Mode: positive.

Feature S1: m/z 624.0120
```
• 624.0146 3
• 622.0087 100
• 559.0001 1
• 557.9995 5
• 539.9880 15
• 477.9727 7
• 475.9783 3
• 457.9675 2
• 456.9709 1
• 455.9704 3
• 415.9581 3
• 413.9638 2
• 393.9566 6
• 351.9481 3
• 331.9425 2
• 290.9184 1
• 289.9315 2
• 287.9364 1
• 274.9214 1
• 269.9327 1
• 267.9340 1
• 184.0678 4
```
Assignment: Likely inorganic or metal-containing ion. Confidence 0.80. Retention 8.9 min.

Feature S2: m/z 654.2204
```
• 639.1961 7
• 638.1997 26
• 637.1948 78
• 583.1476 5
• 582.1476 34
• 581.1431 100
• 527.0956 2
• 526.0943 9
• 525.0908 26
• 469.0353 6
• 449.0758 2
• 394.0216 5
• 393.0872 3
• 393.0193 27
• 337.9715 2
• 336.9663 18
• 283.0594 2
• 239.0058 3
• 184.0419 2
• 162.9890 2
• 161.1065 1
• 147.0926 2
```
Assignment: Precursor loses NH3 to 637.1948. Tentative formulas, best first: C33H37ClN3O9+, score 0.11. Retention 9.7 min.

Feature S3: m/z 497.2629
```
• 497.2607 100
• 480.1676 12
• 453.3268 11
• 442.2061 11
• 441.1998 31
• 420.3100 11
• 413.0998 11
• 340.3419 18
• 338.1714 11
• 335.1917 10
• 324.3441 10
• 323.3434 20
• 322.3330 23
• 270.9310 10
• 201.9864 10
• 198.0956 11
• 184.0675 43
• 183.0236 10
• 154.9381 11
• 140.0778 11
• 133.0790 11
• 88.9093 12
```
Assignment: Tentative composition C24H43NaO7P+. Another ion of the same compound would help confirm this. Some main peaks are unassigned, so the spectrum may be mixed. Retention 8.2 min.

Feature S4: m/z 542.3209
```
• 542.3185 26 [C26H50NNaO7P+ (precursor)]
• 485.2453 4
• 484.2491 23
• 483.2478 63 [C23H41NaO7P+ (loss of C3H9N)]
• 360.2566 5
• 359.2547 10
• 339.2747 7
• 338.2752 23
• 337.2737 75
• 263.2390 5
• 240.0987 5
• 212.0533 5
• 206.0611 5
• 184.0734 23
• 176.9903 5
• 173.0759 4
• 147.9853 7
• 147.1189 7
• 146.9819 100 [C2H5NaO4P+]
• 123.1171 6 [C9H15+]
• 109.1010 5 [C8H13+]
• 104.1072 5 [C5H14NO+]
```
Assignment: C26H50NNaO7P+; most likely C26H50NO7P as [M+Na]+. No structure assigned. Class: Glycerophospholipids. Confidence 0.96. Retention 5.5 min.

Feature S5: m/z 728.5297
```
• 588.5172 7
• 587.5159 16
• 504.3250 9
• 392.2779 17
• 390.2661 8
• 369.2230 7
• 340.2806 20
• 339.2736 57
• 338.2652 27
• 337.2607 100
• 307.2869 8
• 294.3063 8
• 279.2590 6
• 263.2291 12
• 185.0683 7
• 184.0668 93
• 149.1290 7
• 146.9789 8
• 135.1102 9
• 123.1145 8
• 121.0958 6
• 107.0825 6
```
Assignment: Precursor loses C2H8NO4P to 587.5159. Small ions: 121.0958 C4H13N2O2+. Retention 8.3 min.

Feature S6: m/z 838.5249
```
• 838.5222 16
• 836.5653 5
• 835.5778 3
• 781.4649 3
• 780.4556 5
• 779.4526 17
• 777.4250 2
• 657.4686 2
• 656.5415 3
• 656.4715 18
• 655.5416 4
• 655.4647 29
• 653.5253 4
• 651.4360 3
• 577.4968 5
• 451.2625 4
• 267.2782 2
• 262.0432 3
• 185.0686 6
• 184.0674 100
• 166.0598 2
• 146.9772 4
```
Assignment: Tentative composition C47H78NNaO8P+. Some main peaks are unassigned, so the spectrum may be mixed. Retention 9.4 min.

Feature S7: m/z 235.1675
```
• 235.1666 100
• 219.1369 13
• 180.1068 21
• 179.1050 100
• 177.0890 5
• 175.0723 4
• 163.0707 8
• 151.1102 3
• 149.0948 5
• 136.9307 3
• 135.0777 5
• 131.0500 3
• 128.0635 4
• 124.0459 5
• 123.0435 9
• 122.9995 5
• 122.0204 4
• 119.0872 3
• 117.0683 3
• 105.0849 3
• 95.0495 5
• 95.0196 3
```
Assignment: Precursor loses C4H8 to 179.1050. Tentative formulas, best first: C15H23O2+, score 0.38. Retention 6.1 min.

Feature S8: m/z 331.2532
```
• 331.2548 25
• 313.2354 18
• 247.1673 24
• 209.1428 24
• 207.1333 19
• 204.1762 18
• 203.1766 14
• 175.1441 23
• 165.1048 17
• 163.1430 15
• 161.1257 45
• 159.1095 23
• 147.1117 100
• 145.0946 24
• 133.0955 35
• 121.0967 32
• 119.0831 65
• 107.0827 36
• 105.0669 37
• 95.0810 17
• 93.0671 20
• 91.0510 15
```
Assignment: Small ions: 163.1430 C7H19N2O2+. Retention 8.9 min.

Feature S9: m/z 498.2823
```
• 393.2381 2
• 327.2699 2
• 326.2678 9 [C19H36NO3+ (loss of C3H9O6P)]
• 315.2799 2
• 314.2767 13
• 313.2731 61 [C19H37O3+ (loss of C3H8NO6P)]
• 280.2628 1
• 260.0522 1
• 257.2484 2
• 239.2366 5 [C16H31O+]
• 186.0777 2
• 185.0761 7
• 184.0734 100
• 173.0202 7 [C3H10O6P+]
• 155.0099 14 [C3H8O5P+]
• 125.0001 6 [C2H6O4P+]
• 123.1175 1
• 109.1012 3
• 106.0497 3
• 104.1057 1
• 98.9843 6 [H4O4P+]
• 95.0845 1
```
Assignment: A weak lead: LPS 16:0, C22H44NO9P, [M+H]+. Confidence 0.57. Retention 5.7 min.

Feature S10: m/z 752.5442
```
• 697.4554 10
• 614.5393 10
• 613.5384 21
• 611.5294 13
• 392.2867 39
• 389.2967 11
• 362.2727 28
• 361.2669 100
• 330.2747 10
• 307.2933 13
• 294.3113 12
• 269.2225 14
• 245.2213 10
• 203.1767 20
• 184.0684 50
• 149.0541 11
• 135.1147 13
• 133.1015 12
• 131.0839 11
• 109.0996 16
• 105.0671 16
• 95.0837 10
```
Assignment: Precursor loses C2H8NO4P to 611.5294. Small ions: 133.1015 C10H13+. Retention 8.0 min.

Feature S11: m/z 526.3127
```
• 485.2632 4
• 469.2696 3
• 393.2254 4
• 385.2741 3
• 354.2997 5 [C21H40NO3+ (loss of C3H9O6P)]
• 343.3087 6
• 342.3059 25
• 341.3043 100 [C21H41O3+ (loss of C3H8NO6P)]
• 340.2957 3
• 339.2936 5
• 285.2781 10 [C18H37O2+]
• 268.2705 3
• 249.2613 3
• 185.0723 5
• 184.0734 34
• 173.0194 8 [C3H10O6P+]
• 147.0779 3
• 124.9985 6 [C2H6O4P+]
• 109.1022 4 [C8H13+]
• 104.1064 4 [C5H14NO+]
• 98.9843 4
• 95.0879 4
```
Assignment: Likely the lipid LPS 18:0 (C24H48NO9P, [M+H]+). Confidence 0.90. Retention 6.4 min.

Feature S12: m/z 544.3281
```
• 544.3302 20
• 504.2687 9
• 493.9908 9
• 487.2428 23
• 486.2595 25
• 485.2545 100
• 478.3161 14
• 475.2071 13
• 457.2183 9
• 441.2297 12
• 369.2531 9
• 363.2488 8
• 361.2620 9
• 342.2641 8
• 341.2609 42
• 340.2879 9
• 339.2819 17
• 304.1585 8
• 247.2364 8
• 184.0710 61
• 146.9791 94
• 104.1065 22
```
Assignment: Precursor loses C3H9N to 485.2545. Small ions: 104.1065 C5H14NO+. Possible markers: 104.1065 (choline). Retention 6.3 min.

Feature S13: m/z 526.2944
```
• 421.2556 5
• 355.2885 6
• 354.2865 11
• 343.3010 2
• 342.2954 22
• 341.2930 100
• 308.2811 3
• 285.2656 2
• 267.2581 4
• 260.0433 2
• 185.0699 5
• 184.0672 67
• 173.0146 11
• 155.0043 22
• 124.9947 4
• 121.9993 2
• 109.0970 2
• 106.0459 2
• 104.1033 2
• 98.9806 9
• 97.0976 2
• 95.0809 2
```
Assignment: Likely the lipid LPE 22:6 (C27H44NO7P, [M+H]+). A better scan would help confirm this. Confidence 0.72. Retention 6.7 min.

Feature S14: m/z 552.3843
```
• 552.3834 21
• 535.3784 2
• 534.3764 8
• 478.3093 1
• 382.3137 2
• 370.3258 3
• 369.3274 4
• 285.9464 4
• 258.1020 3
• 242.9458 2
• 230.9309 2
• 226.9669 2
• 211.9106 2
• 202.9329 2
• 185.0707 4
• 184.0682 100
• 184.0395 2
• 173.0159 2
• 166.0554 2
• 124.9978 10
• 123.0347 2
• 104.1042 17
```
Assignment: Tentative composition C31H54NO7+. The call may need more than this one scan. Some main peaks are unassigned, so the spectrum may be mixed. Retention 7.7 min.

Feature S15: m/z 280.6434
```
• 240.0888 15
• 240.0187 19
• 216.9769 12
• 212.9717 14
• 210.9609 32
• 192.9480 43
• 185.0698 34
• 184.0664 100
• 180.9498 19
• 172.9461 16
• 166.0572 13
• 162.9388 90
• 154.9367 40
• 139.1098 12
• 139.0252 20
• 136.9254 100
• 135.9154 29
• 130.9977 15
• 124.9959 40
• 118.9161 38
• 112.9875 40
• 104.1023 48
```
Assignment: Likely inorganic or metal-containing ion. Confidence 0.80. Retention 6.2 min.

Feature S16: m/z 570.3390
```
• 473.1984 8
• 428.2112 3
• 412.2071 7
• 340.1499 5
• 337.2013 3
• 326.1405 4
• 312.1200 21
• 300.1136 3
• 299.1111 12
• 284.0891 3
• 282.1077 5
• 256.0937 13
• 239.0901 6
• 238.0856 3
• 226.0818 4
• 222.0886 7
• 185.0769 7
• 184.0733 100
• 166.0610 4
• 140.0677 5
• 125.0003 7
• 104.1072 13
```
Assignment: Small ions: 104.1072 C5H14NO+. Tentative formulas, best first: C31H49NNaO7+, score 0.09. Retention 5.5 min.

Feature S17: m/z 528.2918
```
• 494.2875 10
• 353.1541 10
• 352.1531 37 [C14H27NO7P+ (loss of C9H20O3)]
• 334.1410 14
• 309.1154 11
• 257.1761 10 [C14H25O4+]
• 245.1387 20 [C12H21O5+]
• 229.1434 100 [C12H21O4+]
• 200.1408 11
• 198.1487 10 [C11H20NO2+]
• 197.0450 13 [C9H9O5+]
• 185.1169 12 [C10H17O3+]
• 180.1394 20 [C11H18NO+]
• 171.1005 20 [C9H15O3+]
• 168.1749 27 [C11H22N+]
• 157.0864 43 [C8H13O3+]
• 155.1076 20 [C9H15O2+]
• 143.0713 10 [C7H11O3+]
• 142.0281 13
• 129.0555 27 [C6H9O3+]
• 125.0986 9
• 109.1015 19 [C8H13+]
```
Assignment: Tentative composition C23H47NO10P+. Confidence 0.65. Retention 5.4 min.

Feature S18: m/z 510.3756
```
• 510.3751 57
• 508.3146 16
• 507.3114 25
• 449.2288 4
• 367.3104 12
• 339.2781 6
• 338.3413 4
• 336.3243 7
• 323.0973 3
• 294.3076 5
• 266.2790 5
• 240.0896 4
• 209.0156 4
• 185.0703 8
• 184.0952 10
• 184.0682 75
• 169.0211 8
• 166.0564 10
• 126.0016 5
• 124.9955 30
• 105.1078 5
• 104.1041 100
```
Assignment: Tentative composition C26H57NO4PS+. Some main peaks are unassigned, so the spectrum may be mixed. Retention 7.0 min.

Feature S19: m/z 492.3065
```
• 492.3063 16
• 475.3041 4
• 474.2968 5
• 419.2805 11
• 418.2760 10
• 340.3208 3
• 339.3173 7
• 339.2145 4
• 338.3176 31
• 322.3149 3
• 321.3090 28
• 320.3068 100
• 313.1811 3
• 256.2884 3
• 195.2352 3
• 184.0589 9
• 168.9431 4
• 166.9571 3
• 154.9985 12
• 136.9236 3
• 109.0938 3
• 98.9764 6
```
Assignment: Tentative formulas, best first: C24H47NO7P+, score 0.79. The first would be C24H46NO7P as [M+H]+. Retention 7.2 min.

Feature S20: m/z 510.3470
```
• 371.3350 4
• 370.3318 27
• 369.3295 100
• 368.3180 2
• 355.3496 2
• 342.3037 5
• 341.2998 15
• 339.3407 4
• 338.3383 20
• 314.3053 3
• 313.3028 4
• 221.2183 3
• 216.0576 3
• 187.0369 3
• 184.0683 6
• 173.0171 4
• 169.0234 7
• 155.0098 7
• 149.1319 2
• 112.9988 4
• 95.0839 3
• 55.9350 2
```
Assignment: Precursor loses C2H8NO4P to 369.3295. Small ions: 169.0234 C6H5N2O4+. Retention 7.7 min.

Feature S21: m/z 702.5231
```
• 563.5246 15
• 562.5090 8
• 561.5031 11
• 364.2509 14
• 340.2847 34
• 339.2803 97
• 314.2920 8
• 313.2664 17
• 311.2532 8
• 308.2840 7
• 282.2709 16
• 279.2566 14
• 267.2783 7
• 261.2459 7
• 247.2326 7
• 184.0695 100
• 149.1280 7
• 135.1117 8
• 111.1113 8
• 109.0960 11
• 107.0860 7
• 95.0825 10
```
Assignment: Precursor loses C2H8NO4P to 561.5031. Small ions: 135.1117 C5H15N2O2+, 107.0860 C8H11+. Retention 9.2 min.

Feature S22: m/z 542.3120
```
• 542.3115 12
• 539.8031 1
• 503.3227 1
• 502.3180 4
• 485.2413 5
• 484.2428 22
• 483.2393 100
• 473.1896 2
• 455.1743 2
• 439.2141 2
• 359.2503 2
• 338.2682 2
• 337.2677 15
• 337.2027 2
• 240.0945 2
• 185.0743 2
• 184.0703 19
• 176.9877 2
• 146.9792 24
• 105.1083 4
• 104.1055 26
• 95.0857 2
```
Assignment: Precursor loses C3H9N to 483.2393. Small ions: 104.1055 C5H14NO+. Possible markers: 104.1055 (choline). Retention 5.7 min.

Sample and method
Species: Homo sapiens
MS platform: maXis
Run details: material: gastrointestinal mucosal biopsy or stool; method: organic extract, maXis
Data set: Human dataset
MassIVE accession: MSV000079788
